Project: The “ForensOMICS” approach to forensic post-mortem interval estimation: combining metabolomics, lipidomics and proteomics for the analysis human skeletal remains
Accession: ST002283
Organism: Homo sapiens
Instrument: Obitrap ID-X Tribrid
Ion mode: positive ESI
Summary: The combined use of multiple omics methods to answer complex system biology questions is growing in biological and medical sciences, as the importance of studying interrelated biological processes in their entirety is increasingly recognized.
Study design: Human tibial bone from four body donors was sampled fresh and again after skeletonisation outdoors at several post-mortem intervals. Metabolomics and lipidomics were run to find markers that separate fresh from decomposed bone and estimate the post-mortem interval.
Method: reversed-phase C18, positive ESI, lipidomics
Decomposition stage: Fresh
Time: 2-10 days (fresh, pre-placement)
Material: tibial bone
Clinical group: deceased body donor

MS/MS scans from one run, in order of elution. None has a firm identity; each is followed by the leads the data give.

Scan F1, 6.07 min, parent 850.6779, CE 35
93.0700 21 C7H9+
95.0857 20 C7H11+
107.0856 20 C8H11+
109.1013 25 C8H13+
121.1015 16
125.0963 20 C8H13O+
133.1016 14 C10H13+
135.1170 25
149.1330 16 C11H17+
189.1130 16 C9H17O4+
227.1283 57 C12H19O4+
243.2111 20 C18H27+
261.2220 55 C18H29O+
277.2169 44 C18H29O2+
487.3439 41
493.3904 90 C30H53O5+
505.3542 80 C30H49O6+
507.3689 28 C30H51O6+
509.3860 100 C30H53O6+
515.3763 27
531.3704 37
573.4876 17 C37H65O4+
589.4846 40 C37H65O5+
599.5050 65 C39H67O4+
617.5145 19 C39H69O5+
769.6006 60 C48H81O7+ (C2H11NO2 lost)
787.6072 25 C48H83O8+ (C2H9NO lost)
850.6821 17 C50H92NO9+ (precursor)
Call: Best ion formula, uncertain: C50H92NO9+.

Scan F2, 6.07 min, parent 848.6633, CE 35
93.0700 14 C7H9+
95.0857 8 C7H11+
105.0701 8 C8H9+
107.0856 11 C8H11+
109.1014 9 C8H13+
121.1015 12
125.0962 10 C8H13O+
135.1172 15
161.1327 9 C12H17+
179.1435 45 C12H19O+
189.1128 8 C9H17O4+
227.1285 29 C12H19O4+
277.2170 74 C18H29O2+
295.2275 9 C18H31O3+
339.2911 10 C21H39O3+
491.3755 14 C30H51O5+
503.3393 11 C30H47O6+
507.3684 9 C30H51O6+
509.3856 62 C30H53O6+
517.3907 18 C32H53O5+
519.4059 10 C32H55O5+
521.3492 88 C30H49O7+
531.3698 12 C32H51O6+
533.3850 23 C32H53O6+
601.5201 9 C39H69O4+
615.5005 100 C39H67O5+
687.5212 8 C42H71O7+
785.5964 44 C48H81O8+ (C2H9NO lost)
Call: Best ion formula, uncertain: C50H90NO9+.

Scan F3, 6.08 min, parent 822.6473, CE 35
93.0699 25 C7H9+
95.0856 30 C7H11+
97.1013 26 C7H13+
107.0856 23 C8H11+
121.1014 21
125.0963 26 C8H13O+
189.1128 27 C9H17O4+
227.1283 91 C12H19O4+
243.2117 18 C18H27+
261.2219 77 C18H29O+
277.2172 47 C18H29O2+
339.2914 16 C24H37N+•
431.3177 17
483.3696 27 C28H51O6+
487.3442 37
491.3759 29
493.3908 45 C30H53O5+
505.3543 100 C30H49O6+
507.3689 22 C30H51O6+
509.3851 92 C30H53O6+
515.3753 21
521.3488 45 C30H49O7+
531.3691 20
589.4855 49 C37H65O5+
599.5048 68 C39H67O4+
759.5778 23 C46H79O8+ (C2H9NO lost)
769.6000 78 C48H81O7+ (2 H2O + NH3 lost)
787.6099 33 C48H83O8+ (H2O + NH3 lost)
Call: Best ion formula, uncertain: C48H88NO9+.
